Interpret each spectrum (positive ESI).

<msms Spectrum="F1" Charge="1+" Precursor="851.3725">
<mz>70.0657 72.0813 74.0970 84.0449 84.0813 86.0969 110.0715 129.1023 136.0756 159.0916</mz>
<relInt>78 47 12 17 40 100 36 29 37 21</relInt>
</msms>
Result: By mass alone: 110.0715 C5H8N3+, 86.0969 C5H12N+, 84.0813 C5H10N+, 84.0449 C4H6NO+, 74.0970 C4H12N+, 72.0813 C4H10N+, 70.0657 C4H8N+. Often a marker: 110.0715 (histidine immonium), 86.0969 (leucine or isoleucine immonium), 84.0813 (lysine or pipecolate immonium); isomers are possible. Retention 15.4 min.

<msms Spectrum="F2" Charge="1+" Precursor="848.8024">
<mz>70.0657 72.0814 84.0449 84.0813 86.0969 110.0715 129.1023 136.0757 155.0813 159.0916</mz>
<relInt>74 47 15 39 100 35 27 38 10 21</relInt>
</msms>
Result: By mass alone: 110.0715 C5H8N3+, 86.0969 C5H12N+, 84.0813 C5H10N+, 84.0449 C4H6NO+, 72.0814 C4H10N+, 70.0657 C4H8N+. Often a marker: 110.0715 (histidine immonium), 86.0969 (leucine or isoleucine immonium), 84.0813 (lysine or pipecolate immonium); isomers are possible. Retention 15.1 min.

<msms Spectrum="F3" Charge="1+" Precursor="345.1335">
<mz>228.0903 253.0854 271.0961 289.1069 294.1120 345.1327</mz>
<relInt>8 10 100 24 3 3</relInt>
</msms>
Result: Ion formula probably C19H21O6+. Confidence 0.88. Retention 14.8 min.
Peaks:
- 253.0854 C16H13O3+
- 271.0961 C16H15O4+
- 289.1069 C16H17O5+
- 345.1327 C19H21O6+ precursor
Candidates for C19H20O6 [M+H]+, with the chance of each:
- Propionylshikonin, CCC(=O)OC(CC=C(C)C)C1=CC(=O)c2c(O)ccc(O)c2C1=O 20%
- CC(C)=CCC(OC1OC1C)C1=CC(=O)c2c(O)ccc(O)c2C1=O 4%
- something else 76%

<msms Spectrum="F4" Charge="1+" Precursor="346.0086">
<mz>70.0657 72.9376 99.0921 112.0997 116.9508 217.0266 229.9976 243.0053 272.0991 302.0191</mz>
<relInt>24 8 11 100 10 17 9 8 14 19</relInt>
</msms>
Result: Losses from the precursor: CO2 to 302.0191. By mass alone: 99.0921 C5H11N2+, 70.0657 C4H8N+. Often a marker: 70.0657 (proline immonium); isomers are possible. Retention 15.0 min.

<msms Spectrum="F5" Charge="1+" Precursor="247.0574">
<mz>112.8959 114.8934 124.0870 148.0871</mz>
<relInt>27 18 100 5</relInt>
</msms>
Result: By mass alone: 124.0870 C6H10N3+. Retention 14.3 min.

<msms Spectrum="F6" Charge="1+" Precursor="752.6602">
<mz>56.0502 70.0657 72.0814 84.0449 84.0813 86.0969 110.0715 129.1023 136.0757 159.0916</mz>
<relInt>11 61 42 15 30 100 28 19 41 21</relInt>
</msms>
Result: By mass alone: 110.0715 C5H8N3+, 86.0969 C5H12N+, 84.0813 C5H10N+, 84.0449 C4H6NO+, 72.0814 C4H10N+, 70.0657 C4H8N+, 56.0502 C3H6N+. Often a marker: 110.0715 (histidine immonium), 86.0969 (leucine or isoleucine immonium), 84.0813 (lysine or pipecolate immonium); isomers are possible. Retention 14.9 min.

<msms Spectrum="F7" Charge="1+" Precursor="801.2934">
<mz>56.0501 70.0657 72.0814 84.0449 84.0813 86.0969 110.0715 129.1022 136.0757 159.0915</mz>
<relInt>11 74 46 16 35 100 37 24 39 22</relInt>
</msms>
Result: By mass alone: 110.0715 C5H8N3+, 86.0969 C5H12N+, 84.0813 C5H10N+, 84.0449 C4H6NO+, 72.0814 C4H10N+, 70.0657 C4H8N+, 56.0501 C3H6N+. Often a marker: 110.0715 (histidine immonium), 86.0969 (leucine or isoleucine immonium), 84.0813 (lysine or pipecolate immonium); isomers are possible. Retention 15.1 min.

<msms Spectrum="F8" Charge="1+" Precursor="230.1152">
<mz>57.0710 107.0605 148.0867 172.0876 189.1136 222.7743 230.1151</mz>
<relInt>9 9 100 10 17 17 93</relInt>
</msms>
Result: Ion formula C9H21KNO3+; adduct and structure open. Another ion of the same compound would help confirm this. Retention 14.6 min.

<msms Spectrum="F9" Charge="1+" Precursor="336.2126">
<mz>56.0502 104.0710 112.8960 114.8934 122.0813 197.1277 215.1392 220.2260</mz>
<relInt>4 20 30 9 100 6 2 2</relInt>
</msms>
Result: By mass alone: 122.0813 C4H12NO3+, 104.0710 C4H10NO2+. Retention 14.7 min.

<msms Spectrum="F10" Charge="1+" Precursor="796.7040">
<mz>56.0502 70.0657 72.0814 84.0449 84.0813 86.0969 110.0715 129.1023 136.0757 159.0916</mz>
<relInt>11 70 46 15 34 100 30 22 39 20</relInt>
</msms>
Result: By mass alone: 110.0715 C5H8N3+, 86.0969 C5H12N+, 84.0813 C5H10N+, 84.0449 C4H6NO+, 72.0814 C4H10N+, 70.0657 C4H8N+, 56.0502 C3H6N+. Often a marker: 110.0715 (histidine immonium), 86.0969 (leucine or isoleucine immonium), 84.0813 (lysine or pipecolate immonium); isomers are possible. Retention 15.2 min.

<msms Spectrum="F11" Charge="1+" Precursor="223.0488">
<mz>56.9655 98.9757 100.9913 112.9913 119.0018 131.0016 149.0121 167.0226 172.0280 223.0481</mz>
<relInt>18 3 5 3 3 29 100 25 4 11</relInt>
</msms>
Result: Probably not a sample metabolite as such: calcium adduct ion, CaC6H15O6+. Confidence 0.86. Retention 14.8 min.

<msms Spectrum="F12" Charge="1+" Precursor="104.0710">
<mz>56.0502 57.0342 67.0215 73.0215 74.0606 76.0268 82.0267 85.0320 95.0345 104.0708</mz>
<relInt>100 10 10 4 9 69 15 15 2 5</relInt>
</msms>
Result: Ion formula probably C4H10NO2+. Confidence 0.83. Retention 14.8 min.
Peaks:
- 56.0502 C3H6N+
- 57.0342 C3H5O+
- 74.0606 C3H8NO+
- 104.0708 C4H10NO2+ precursor

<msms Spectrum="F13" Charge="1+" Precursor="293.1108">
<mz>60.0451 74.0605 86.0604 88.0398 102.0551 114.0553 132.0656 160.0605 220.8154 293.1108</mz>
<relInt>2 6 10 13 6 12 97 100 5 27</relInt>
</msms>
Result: By mass alone: 114.0553 C5H8NO2+, 102.0551 C4H8NO2+, 88.0398 C3H6NO2+, 86.0604 C4H8NO+, 74.0605 C3H8NO+. Candidate ion formulas, none certain: C12H18N2NaO5+ 0.08. Retention 14.7 min.

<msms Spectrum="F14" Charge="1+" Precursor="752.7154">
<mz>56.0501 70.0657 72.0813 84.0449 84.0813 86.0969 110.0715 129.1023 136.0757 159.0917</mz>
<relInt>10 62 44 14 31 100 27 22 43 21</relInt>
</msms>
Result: By mass alone: 110.0715 C5H8N3+, 86.0969 C5H12N+, 84.0813 C5H10N+, 84.0449 C4H6NO+, 72.0813 C4H10N+, 70.0657 C4H8N+, 56.0501 C3H6N+. Often a marker: 110.0715 (histidine immonium), 86.0969 (leucine or isoleucine immonium), 84.0813 (lysine or pipecolate immonium); isomers are possible. Retention 15.4 min.

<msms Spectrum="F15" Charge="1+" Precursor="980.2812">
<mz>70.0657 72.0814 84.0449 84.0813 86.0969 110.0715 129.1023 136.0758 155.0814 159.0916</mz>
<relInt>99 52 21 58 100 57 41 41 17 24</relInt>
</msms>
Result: By mass alone: 110.0715 C5H8N3+, 86.0969 C5H12N+, 84.0813 C5H10N+, 84.0449 C4H6NO+, 72.0814 C4H10N+, 70.0657 C4H8N+. Often a marker: 110.0715 (histidine immonium), 86.0969 (leucine or isoleucine immonium), 84.0813 (lysine or pipecolate immonium); isomers are possible. Retention 15.4 min.

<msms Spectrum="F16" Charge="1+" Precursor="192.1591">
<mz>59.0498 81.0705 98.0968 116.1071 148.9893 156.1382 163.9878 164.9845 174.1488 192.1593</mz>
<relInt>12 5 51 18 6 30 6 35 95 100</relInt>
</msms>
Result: [M+H]+ of C9H21NO3; best candidate, uncertain: Triisopropanolamine, CC(O)CN(CC(C)O)CC(C)O. Confidence 0.52. Retention 15.0 min.
Peaks:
- 59.0498 C3H7O+
- 81.0705 C6H9+
- 98.0968 C6H12N+
- 116.1071 C6H14NO+
- 156.1382 C9H18NO+
- 174.1488 C9H20NO2+
- 192.1593 C9H22NO3+ precursor
Candidates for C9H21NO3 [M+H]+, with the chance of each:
- Triisopropanolamine, CC(O)CN(CC(C)O)CC(C)O 52%
- something else 48%

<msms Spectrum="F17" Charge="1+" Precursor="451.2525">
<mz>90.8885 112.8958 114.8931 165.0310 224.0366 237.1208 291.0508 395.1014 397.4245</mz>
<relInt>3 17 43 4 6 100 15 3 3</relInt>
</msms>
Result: Ion formula probably C20H36N4NaO6+. Confidence 0.82. Retention 14.6 min.
Peaks:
- 237.1208 C10H18N2NaO3+

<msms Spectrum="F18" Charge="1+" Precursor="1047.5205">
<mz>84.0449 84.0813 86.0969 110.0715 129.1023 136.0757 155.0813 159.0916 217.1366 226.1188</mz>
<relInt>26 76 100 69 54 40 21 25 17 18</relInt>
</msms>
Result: By mass alone: 110.0715 C5H8N3+, 86.0969 C5H12N+, 84.0813 C5H10N+, 84.0449 C4H6NO+. Often a marker: 110.0715 (histidine immonium), 86.0969 (leucine or isoleucine immonium), 84.0813 (lysine or pipecolate immonium); isomers are possible. Retention 15.3 min.

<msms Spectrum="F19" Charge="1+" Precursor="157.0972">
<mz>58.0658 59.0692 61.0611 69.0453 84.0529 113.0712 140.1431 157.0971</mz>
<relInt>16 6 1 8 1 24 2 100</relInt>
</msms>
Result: Ion C7H13N2O2+, likely [M+H]+ of C7H12N2O2; structure open. Confidence 0.88. Retention 14.6 min.
Peaks:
- 58.0658 C3H8N+
- 69.0453 C3H5N2+
- 113.0712 C5H9N2O+
- 157.0971 C7H13N2O2+ precursor

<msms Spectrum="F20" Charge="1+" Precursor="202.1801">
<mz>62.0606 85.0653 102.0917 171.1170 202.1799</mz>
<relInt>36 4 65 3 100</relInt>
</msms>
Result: Tentatively 4-Hydroxy-1-(2-hydroxyethyl)-2,2,6,6-tetramethylpiperidine, CC1(C)CC(O)CC(C)(C)N1CCO or a related isomer (C11H23NO2, [M+H]+). Likely class: Piperidines. Confidence 0.53. Retention 14.4 min.
Peaks:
- 62.0606 C2H8NO+
- 85.0653 C5H9O+
- 102.0917 C5H12NO+
- 202.1799 C11H24NO2+ precursor
Candidates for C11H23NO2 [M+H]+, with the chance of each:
- 4-Hydroxy-1-(2-hydroxyethyl)-2,2,6,6-tetramethylpiperidine, CC1(C)CC(O)CC(C)(C)N1CCO 39%
- 1-(2-hydroxyethyl)-2,2,5,6-tetramethylpiperidin-4-ol, CC1C(O)CC(C)(C)N(CCO)C1C 4%
- 1-(2-hydroxyethyl)-2,2,5,5-tetramethylpiperidin-4-ol, CC1(C)CN(CCO)C(C)(C)CC1O 4%
- something else 53%

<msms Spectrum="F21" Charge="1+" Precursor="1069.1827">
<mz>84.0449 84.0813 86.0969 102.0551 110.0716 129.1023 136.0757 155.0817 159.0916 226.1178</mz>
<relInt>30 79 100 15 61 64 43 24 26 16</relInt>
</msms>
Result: By mass alone: 110.0716 C5H8N3+, 102.0551 C4H8NO2+, 86.0969 C5H12N+, 84.0813 C5H10N+, 84.0449 C4H6NO+. Often a marker: 110.0716 (histidine immonium), 86.0969 (leucine or isoleucine immonium), 84.0813 (lysine or pipecolate immonium); isomers are possible. Retention 15.1 min.

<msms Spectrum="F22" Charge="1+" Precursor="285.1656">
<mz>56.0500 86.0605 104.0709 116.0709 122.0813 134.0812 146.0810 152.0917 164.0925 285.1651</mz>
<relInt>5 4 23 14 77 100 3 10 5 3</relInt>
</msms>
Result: Ion C10H25N2O7+, likely [M+H]+ of C10H24N2O7; structure open. Confidence 0.79. Retention 14.8 min.
Peaks:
- 56.0500 C3H6N+
- 86.0605 C4H8NO+
- 104.0709 C4H10NO2+
- 116.0709 C5H10NO2+
- 122.0813 C4H12NO3+
- 134.0812 C5H12NO3+
- 152.0917 C5H14NO4+
- 164.0925 C6H14NO4+
- 285.1651 C10H25N2O7+ precursor
Candidates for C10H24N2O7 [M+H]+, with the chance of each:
- OCC(CO)(CO)NCOCNC(CO)(CO)CO (in silico) 13%
- something else 87%

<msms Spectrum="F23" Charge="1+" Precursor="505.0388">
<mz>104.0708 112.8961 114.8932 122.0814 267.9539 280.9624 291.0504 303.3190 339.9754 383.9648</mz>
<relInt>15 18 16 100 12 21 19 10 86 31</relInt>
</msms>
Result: By mass alone: 122.0814 C4H12NO3+, 104.0708 C4H10NO2+. Retention 14.7 min.

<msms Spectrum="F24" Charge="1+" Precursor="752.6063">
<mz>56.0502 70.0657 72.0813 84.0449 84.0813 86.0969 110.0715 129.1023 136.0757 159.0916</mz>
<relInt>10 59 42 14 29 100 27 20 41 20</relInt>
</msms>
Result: By mass alone: 110.0715 C5H8N3+, 86.0969 C5H12N+, 84.0813 C5H10N+, 84.0449 C4H6NO+, 72.0813 C4H10N+, 70.0657 C4H8N+, 56.0502 C3H6N+. Often a marker: 110.0715 (histidine immonium), 86.0969 (leucine or isoleucine immonium), 84.0813 (lysine or pipecolate immonium); isomers are possible. Retention 14.8 min.

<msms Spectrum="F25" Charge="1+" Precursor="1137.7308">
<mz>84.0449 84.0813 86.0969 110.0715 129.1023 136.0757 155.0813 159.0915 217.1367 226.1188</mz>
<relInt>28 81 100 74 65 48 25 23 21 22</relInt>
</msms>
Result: By mass alone: 110.0715 C5H8N3+, 86.0969 C5H12N+, 84.0813 C5H10N+, 84.0449 C4H6NO+. Often a marker: 110.0715 (histidine immonium), 86.0969 (leucine or isoleucine immonium), 84.0813 (lysine or pipecolate immonium); isomers are possible. Retention 15.2 min.

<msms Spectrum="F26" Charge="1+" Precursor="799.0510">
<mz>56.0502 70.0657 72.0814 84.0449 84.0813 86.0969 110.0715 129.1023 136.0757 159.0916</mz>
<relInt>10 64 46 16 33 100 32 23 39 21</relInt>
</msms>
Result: By mass alone: 110.0715 C5H8N3+, 86.0969 C5H12N+, 84.0813 C5H10N+, 84.0449 C4H6NO+, 72.0814 C4H10N+, 70.0657 C4H8N+, 56.0502 C3H6N+. Often a marker: 110.0715 (histidine immonium), 86.0969 (leucine or isoleucine immonium), 84.0813 (lysine or pipecolate immonium); isomers are possible. Retention 14.9 min.

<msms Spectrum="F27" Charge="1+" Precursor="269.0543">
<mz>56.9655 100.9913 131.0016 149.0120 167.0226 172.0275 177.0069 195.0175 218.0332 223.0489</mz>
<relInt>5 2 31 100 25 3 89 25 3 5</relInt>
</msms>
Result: Likely metal adduct ion. Confidence 0.77. Retention 14.8 min.

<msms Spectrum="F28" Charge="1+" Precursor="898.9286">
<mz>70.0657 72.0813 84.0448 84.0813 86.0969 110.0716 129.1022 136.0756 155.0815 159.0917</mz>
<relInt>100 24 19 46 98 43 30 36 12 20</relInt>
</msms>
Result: By mass alone: 110.0716 C5H8N3+, 86.0969 C5H12N+, 84.0813 C5H10N+, 84.0448 C4H6NO+, 72.0813 C4H10N+, 70.0657 C4H8N+. Often a marker: 110.0716 (histidine immonium), 86.0969 (leucine or isoleucine immonium), 84.0813 (lysine or pipecolate immonium); isomers are possible. Retention 15.0 min.

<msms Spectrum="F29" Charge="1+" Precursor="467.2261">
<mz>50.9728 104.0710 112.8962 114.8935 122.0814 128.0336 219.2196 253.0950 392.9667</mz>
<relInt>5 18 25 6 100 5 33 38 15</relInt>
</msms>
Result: By mass alone: 122.0814 C4H12NO3+, 104.0710 C4H10NO2+. Retention 14.5 min.

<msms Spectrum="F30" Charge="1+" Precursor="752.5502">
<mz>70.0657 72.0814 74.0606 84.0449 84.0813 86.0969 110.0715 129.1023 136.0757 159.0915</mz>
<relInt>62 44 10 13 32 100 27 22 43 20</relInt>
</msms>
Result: By mass alone: 110.0715 C5H8N3+, 86.0969 C5H12N+, 84.0813 C5H10N+, 84.0449 C4H6NO+, 74.0606 C3H8NO+, 72.0814 C4H10N+, 70.0657 C4H8N+. Often a marker: 110.0715 (histidine immonium), 86.0969 (leucine or isoleucine immonium), 84.0813 (lysine or pipecolate immonium); isomers are possible. Retention 15.1 min.

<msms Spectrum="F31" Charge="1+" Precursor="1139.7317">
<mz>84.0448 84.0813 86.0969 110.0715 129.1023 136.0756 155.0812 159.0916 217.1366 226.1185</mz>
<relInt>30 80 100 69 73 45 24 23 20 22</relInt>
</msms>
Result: By mass alone: 110.0715 C5H8N3+, 86.0969 C5H12N+, 84.0813 C5H10N+, 84.0448 C4H6NO+. Often a marker: 110.0715 (histidine immonium), 86.0969 (leucine or isoleucine immonium), 84.0813 (lysine or pipecolate immonium); isomers are possible. Retention 15.3 min.

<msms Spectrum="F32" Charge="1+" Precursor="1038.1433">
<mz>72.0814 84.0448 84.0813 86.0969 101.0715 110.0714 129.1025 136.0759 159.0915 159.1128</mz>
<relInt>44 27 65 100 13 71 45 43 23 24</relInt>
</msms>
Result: By mass alone: 159.1128 C7H15N2O2+, 110.0714 C5H8N3+, 101.0715 C4H9N2O+, 86.0969 C5H12N+, 84.0813 C5H10N+, 84.0448 C4H6NO+, 72.0814 C4H10N+. Often a marker: 110.0714 (histidine immonium), 86.0969 (leucine or isoleucine immonium), 84.0813 (lysine or pipecolate immonium); isomers are possible. Retention 15.2 min.

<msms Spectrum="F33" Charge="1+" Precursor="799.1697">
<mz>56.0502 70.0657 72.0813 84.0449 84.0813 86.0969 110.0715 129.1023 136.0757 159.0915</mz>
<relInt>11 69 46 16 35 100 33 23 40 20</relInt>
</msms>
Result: By mass alone: 110.0715 C5H8N3+, 86.0969 C5H12N+, 84.0813 C5H10N+, 84.0449 C4H6NO+, 72.0813 C4H10N+, 70.0657 C4H8N+, 56.0502 C3H6N+. Often a marker: 110.0715 (histidine immonium), 86.0969 (leucine or isoleucine immonium), 84.0813 (lysine or pipecolate immonium); isomers are possible. Retention 15.4 min.

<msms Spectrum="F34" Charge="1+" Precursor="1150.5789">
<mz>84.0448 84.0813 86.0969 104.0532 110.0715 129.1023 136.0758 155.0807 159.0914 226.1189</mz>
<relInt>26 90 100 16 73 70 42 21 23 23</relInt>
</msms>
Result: By mass alone: 110.0715 C5H8N3+, 86.0969 C5H12N+, 84.0813 C5H10N+, 84.0448 C4H6NO+. Often a marker: 110.0715 (histidine immonium), 86.0969 (leucine or isoleucine immonium), 84.0813 (lysine or pipecolate immonium); isomers are possible. Retention 15.3 min.

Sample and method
Instrument: Q Exactive HF
Run type: blank
Study: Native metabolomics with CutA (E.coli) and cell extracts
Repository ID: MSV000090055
